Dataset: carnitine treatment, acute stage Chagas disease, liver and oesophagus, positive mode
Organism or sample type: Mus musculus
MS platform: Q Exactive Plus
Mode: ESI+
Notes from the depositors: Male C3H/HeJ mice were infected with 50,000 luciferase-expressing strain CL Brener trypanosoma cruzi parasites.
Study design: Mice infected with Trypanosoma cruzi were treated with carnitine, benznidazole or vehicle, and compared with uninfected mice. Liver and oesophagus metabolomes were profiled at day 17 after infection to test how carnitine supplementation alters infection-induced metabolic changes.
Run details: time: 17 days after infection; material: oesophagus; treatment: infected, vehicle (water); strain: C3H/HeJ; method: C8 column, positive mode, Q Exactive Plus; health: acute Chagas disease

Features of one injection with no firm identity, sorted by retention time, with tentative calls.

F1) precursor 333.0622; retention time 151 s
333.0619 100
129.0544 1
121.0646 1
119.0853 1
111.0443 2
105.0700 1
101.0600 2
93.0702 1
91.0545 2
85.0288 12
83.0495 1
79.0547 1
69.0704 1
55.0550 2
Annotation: Small ions: 119.0853 C9H11+, 111.0443 C6H7O2+, 105.0700 C8H9+, 101.0600 C5H9O2+, 93.0702 C7H9+, 91.0545 C7H7+, 85.0288 C4H5O2+, 83.0495 C5H7O+, 79.0547 C6H7+, 69.0704 C5H9+, 55.0550 C4H7+. Often a marker: 91.0545 (benzyl or tropylium); isomers are possible. Ranked ion formulas (unconfirmed): C12H14N4NaO4S+, score 0.11. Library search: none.

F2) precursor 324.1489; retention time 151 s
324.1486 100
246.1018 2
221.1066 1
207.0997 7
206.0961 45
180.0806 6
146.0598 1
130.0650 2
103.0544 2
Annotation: C22H18N3+; most likely C22H17N3 as [M+H]+. No structure assigned.
Peaks:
103.0544 C8H7+
130.0650 C9H8N+
180.0806 C13H10N+
206.0961 C15H12N+
324.1486 C22H18N3+ precursor
Candidates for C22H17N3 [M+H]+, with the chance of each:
C(=Cc1nnc(-c2ccccc2)n1-c1ccccc1)c1ccccc1 (in silico): 17%
other: 83%

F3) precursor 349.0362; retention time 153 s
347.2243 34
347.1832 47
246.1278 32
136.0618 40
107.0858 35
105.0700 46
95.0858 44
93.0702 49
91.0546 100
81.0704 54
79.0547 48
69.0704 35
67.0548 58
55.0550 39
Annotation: [M+K]+ of C12H14N4O4S, probably Sulfadimethoxine, COc1cc(NS(=O)(=O)c2ccc(N)cc2)nc(OC)n1. A better scan would help confirm this.
Peaks:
55.0550 C4H7+
67.0548 C5H7+
69.0704 C5H9+
79.0547 C6H7+
81.0704 C6H9+
91.0546 C7H7+
93.0702 C7H9+
95.0858 C7H11+
105.0700 C8H9+
107.0858 C8H11+
Candidates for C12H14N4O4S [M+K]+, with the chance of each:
Sulfadimethoxine, COc1cc(NS(=O)(=O)c2ccc(N)cc2)nc(OC)n1: 78%
other: 22%

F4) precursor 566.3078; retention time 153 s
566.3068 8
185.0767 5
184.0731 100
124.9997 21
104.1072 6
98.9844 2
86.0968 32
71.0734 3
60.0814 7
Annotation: Small ions: 104.1072 C5H14NO+, 86.0968 C5H12N+, 60.0814 C3H10N+. Ranked ion formulas (unconfirmed): C31H45NNaO7+, score 0.38. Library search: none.

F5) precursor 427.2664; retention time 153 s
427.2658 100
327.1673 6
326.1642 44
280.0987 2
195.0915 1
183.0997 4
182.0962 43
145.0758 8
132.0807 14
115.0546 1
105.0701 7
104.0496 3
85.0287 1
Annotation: The ion is C21H40NaO7+. This ion alone may not settle the call. Much of the strong signal is not assigned to this ion.

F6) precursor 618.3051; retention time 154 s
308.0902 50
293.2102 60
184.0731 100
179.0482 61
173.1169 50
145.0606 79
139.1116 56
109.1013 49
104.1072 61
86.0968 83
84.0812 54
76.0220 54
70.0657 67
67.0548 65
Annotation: Small ions: 145.0606 C5H9N2O3+, 109.1013 C8H13+, 104.1072 C5H14NO+, 86.0968 C5H12N+, 84.0812 C5H10N+, 70.0657 C4H8N+, 67.0548 C5H7+. Often a marker: 104.1072 (choline), 84.0812 (lysine or pipecolate immonium), 70.0657 (proline immonium); isomers are possible. No formula scored well. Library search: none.

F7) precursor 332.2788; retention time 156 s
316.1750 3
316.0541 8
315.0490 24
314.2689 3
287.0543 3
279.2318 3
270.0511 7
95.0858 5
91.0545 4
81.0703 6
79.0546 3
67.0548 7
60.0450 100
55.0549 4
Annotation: C18H38NO4+; most likely C18H37NO4 as [M+H]+. No structure assigned.
Peaks:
60.0450 C2H6NO+
67.0548 C5H7+
81.0703 C6H9+
95.0858 C7H11+

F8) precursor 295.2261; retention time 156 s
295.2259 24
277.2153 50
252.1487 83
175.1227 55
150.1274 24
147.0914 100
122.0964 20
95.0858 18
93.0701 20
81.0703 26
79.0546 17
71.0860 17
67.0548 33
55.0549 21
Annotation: The ion is C18H31O3+.
Peaks:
55.0549 C4H7+
67.0548 C5H7+
71.0860 C5H11+
79.0546 C6H7+
81.0703 C6H9+
93.0701 C7H9+
95.0858 C7H11+
277.2153 C18H29O2+ (H2O lost)
295.2259 C18H31O3+ precursor

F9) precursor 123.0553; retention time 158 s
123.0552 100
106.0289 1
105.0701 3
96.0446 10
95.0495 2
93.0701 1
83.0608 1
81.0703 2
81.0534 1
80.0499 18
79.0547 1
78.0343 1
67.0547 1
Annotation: Tentatively Nicotinamide, NC(=O)c1cccnc1 or a related isomer (C6H6N2O, [M+H]+). Likely class: Pyridines and derivatives.
Peaks:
67.0547 C5H7+ (CN2O lost)
78.0343 C5H4N+ (CH3NO lost)
80.0499 C5H6N+ (HNCO lost)
96.0446 C5H6NO+ (HCN lost)
106.0289 C6H4NO+ (NH3 lost)
123.0552 C6H7N2O+ precursor
Candidates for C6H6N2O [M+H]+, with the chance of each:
Nicotinamide, NC(=O)c1cccnc1: 43%
other: 57%

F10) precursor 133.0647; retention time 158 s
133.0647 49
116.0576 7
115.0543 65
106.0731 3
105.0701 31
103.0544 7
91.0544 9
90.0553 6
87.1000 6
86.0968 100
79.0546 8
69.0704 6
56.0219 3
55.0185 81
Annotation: Mass differences fit H2O to 115.0543, CO to 105.0701, C6H6 to 55.0185. Small ions: 115.0543 C9H7+, 105.0701 C8H9+, 103.0544 C8H7+, 91.0544 C7H7+, 86.0968 C5H12N+, 79.0546 C6H7+, 69.0704 C5H9+, 55.0185 C3H3O+. Often a marker: 86.0968 (leucine or isoleucine immonium); isomers are possible. No formula scored well. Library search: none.

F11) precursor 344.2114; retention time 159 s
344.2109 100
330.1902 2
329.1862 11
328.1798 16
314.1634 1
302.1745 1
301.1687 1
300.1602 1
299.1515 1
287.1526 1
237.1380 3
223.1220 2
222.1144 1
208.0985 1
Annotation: Ion formula probably C23H26N3+. A better scan would help confirm this.
Peaks:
237.1380 C16H17N2+
328.1798 C22H22N3+ (CH4 lost)
344.2109 C23H26N3+ precursor
Candidates, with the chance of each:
Methyl violet 2B free base, CN(C)c1ccc(C(=C2C=CC(=N)C=C2)c2ccc(N(C)C)cc2)cc1 as [M+H]+: 20%
CNc1ccc(C(=C2C=CC(=[N+](C)C)C=C2)c2ccc(NC)cc2)cc1 as [M]+ (in silico): 5%
other: 75%

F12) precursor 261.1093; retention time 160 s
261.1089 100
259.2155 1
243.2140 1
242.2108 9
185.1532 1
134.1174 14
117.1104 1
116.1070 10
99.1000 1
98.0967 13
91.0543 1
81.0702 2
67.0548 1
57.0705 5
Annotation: The ion is C13H18NaO4+. This ion alone may not settle the call.

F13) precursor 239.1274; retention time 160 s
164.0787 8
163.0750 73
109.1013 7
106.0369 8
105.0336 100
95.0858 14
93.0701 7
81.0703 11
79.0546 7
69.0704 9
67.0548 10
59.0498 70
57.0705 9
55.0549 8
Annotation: C13H19O4+; most likely C13H18O4 as [M+H]+. No structure assigned. Likely class: Benzene and substituted derivatives.
Peaks:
55.0549 C4H7+
57.0705 C4H9+
59.0498 C3H7O+
67.0548 C5H7+
69.0704 C5H9+
79.0546 C6H7+
81.0703 C6H9+
93.0701 C7H9+
95.0858 C7H11+
105.0336 C7H5O+
109.1013 C8H13+
163.0750 C10H11O2+ (C3H8O2 lost)

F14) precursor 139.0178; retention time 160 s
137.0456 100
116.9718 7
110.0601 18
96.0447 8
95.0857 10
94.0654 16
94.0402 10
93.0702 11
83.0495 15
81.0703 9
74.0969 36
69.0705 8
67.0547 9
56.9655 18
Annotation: No formula scored well. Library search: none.

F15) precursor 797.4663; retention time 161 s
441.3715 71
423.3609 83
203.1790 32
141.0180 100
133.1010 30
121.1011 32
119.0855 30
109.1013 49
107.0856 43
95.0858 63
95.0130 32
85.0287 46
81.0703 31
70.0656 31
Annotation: Small ions: 133.1010 C10H13+, 121.1011 C9H13+, 119.0855 C9H11+, 109.1013 C8H13+, 107.0856 C8H11+, 95.0858 C7H11+, 95.0130 C5H3O2+, 85.0287 C4H5O2+, 81.0703 C6H9+, 70.0656 C4H8N+. Often a marker: 70.0656 (proline immonium); isomers are possible. No formula scored well. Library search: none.

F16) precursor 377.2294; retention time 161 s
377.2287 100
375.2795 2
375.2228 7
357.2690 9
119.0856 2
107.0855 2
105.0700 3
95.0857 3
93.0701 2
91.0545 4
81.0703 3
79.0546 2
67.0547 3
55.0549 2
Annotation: Small ions: 119.0856 C9H11+, 107.0855 C8H11+, 105.0700 C8H9+, 95.0857 C7H11+, 93.0701 C7H9+, 91.0545 C7H7+, 81.0703 C6H9+, 79.0546 C6H7+, 67.0547 C5H7+, 55.0549 C4H7+. Often a marker: 91.0545 (benzyl or tropylium); isomers are possible. No formula scored well. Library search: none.

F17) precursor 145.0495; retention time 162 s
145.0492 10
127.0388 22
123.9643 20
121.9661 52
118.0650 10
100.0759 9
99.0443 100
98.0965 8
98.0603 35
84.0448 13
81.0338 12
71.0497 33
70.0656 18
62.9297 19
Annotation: Mass differences fit H2O to 127.0388, CH2O2 to 99.0443, CH2O2 + H2O to 81.0338, C2H2O3 to 71.0497. Small ions: 99.0443 C5H7O2+, 84.0448 C4H6NO+, 81.0338 C5H5O+, 71.0497 C4H7O+. No formula scored well. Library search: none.

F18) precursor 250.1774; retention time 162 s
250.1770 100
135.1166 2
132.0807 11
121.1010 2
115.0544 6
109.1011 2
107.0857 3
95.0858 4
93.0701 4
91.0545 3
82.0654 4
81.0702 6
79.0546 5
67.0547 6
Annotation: The ion is C13H25NNaO2+. This ion alone may not settle the call.
Peaks:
67.0547 C5H7+
79.0546 C6H7+
81.0702 C6H9+
82.0654 C5H8N+
91.0545 C7H7+
93.0701 C7H9+
95.0858 C7H11+
107.0857 C8H11+
109.1011 C8H13+
121.1010 C9H13+
135.1166 C10H15+
250.1770 C13H25NNaO2+ precursor

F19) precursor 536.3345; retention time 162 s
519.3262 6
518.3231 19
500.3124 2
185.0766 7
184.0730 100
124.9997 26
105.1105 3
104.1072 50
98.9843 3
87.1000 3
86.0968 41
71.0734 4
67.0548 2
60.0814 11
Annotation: C26H51NO8P+; most likely C26H50NO8P as [M+H]+. No structure assigned. Likely class: Glycerophospholipids.
Peaks:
60.0814 C3H10N+
86.0968 C5H12N+
104.1072 C5H14NO+
124.9997 C2H6O4P+
184.0730 C5H15NO4P+
518.3231 C26H49NO7P+ (H2O lost)

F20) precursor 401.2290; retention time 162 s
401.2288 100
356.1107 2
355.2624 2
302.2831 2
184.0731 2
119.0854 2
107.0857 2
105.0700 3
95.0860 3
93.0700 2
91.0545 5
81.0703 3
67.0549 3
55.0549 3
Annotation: Small ions: 119.0854 C9H11+, 107.0857 C8H11+, 105.0700 C8H9+, 95.0860 C7H11+, 93.0700 C7H9+, 91.0545 C7H7+, 81.0703 C6H9+, 67.0549 C5H7+, 55.0549 C4H7+. Often a marker: 91.0545 (benzyl or tropylium); isomers are possible. Ranked ion formulas (unconfirmed): C19H33N2O7+, score 0.16. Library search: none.

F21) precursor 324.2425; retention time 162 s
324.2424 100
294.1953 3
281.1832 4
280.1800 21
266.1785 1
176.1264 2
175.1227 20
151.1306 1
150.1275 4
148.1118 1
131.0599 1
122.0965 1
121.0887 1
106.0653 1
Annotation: [M+H]+ of C21H29N3, probably 4-[4-(diethylamino)benzenecarboximidoyl]-N,N-diethylaniline, CCN(CC)c1ccc(C(=N)c2ccc(N(CC)CC)cc2)cc1. Likely class: Benzene and substituted derivatives.
Peaks:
122.0965 C8H12N+
131.0599 C8H7N2+
148.1118 C10H14N+ (*c1ccc(N(CC)CC)cc1)
150.1275 C10H16N+ (*c1ccc(N(CC)CC)cc1)
175.1227 C11H15N2+ (*C(=N)c1ccc(N(CC)CC)cc1)
280.1800 C18H22N3+ (C3H8 lost)
324.2424 C21H30N3+ precursor
Candidates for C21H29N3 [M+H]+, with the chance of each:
4-[4-(diethylamino)benzenecarboximidoyl]-N,N-diethylaniline, CCN(CC)c1ccc(C(=N)c2ccc(N(CC)CC)cc2)cc1: 72%
4-[[4-(diethylamino)phenyl]iminomethyl]-N,N-diethylaniline, CCN(CC)c1ccc(C=Nc2ccc(N(CC)CC)cc2)cc1: 3%
other: 25%

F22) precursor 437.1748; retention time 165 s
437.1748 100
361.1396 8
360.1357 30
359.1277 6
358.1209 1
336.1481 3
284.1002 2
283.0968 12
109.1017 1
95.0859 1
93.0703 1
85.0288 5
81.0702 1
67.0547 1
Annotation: Mass differences fit C6H6 to 359.1277. Small ions: 85.0288 C4H5O2+. No formula scored well. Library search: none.

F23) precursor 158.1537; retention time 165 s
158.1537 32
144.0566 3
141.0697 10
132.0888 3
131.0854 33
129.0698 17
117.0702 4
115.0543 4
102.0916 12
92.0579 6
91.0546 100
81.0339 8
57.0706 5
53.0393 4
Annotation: Ion formula probably C9H20NO+. Much of the strong signal is not assigned to this ion.

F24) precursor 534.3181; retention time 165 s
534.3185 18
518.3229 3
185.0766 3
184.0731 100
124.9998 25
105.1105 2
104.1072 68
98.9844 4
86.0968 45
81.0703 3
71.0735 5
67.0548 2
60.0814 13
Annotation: Likely the lipid PC 18:2 (C26H48NO8P, [M+H]+).
Peaks:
60.0814 C3H10N+
86.0968 C5H12N+
104.1072 C5H14NO+
124.9998 C2H6O4P+
184.0731 C5H15NO4P+
534.3185 C26H49NO8P+ precursor

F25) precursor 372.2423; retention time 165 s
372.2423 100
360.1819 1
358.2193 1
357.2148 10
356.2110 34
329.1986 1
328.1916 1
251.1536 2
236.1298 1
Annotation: The ion is C25H30N3+. A better scan would help confirm this.
Peaks:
251.1536 C17H19N2+
356.2110 C24H26N3+ (CH4 lost)
372.2423 C25H30N3+ precursor

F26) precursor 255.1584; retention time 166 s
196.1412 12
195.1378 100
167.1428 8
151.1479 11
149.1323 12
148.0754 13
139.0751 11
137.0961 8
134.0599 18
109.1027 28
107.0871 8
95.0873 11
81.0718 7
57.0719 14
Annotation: The ion is C14H23O4+. A better scan would help confirm this.
Peaks:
137.0961 C9H13O+
139.0751 C8H11O2+
149.1323 C11H17+
151.1479 C11H19+
167.1428 C11H19O+ (C3H4O3 lost)
195.1378 C12H19O2+ (C2H4O2 lost)

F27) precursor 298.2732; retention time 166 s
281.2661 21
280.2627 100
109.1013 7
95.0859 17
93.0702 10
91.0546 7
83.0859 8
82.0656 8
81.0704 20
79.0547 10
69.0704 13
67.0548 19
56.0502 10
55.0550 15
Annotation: Likely the lipid SPB 18:2;O2 (C18H35NO2, [M+H]+). A better scan would help confirm this.
Peaks:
55.0550 C4H7+
56.0502 C3H6N+
67.0548 C5H7+
69.0704 C5H9+
79.0547 C6H7+
81.0704 C6H9+
82.0656 C5H8N+
83.0859 C6H11+
91.0546 C7H7+
93.0702 C7H9+
95.0859 C7H11+
109.1013 C8H13+
280.2627 C18H34NO+ (H2O lost)

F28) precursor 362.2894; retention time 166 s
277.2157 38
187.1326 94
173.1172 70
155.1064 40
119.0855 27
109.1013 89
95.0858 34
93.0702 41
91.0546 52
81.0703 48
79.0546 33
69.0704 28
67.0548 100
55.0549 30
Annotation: C19H40NO5+; most likely C19H36O5 as [M+NH4]+. No structure assigned. Likely class: Fatty Acyls.
Peaks:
55.0549 C4H7+
67.0548 C5H7+
69.0704 C5H9+
79.0546 C6H7+
81.0703 C6H9+
91.0546 C7H7+
93.0702 C7H9+
95.0858 C7H11+
109.1013 C8H13+
119.0855 C9H11+
155.1064 C9H15O2+
173.1172 C9H17O3+
187.1326 C10H19O3+
277.2157 C18H29O2+ (CH11NO3 lost)

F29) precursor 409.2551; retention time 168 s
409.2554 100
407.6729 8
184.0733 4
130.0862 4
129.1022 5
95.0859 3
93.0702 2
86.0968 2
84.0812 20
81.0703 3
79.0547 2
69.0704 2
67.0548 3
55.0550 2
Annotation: Small ions: 95.0859 C7H11+, 93.0702 C7H9+, 86.0968 C5H12N+, 84.0812 C5H10N+, 81.0703 C6H9+, 79.0547 C6H7+, 69.0704 C5H9+, 67.0548 C5H7+, 55.0550 C4H7+. Often a marker: 84.0812 (lysine or pipecolate immonium); isomers are possible. No formula scored well. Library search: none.
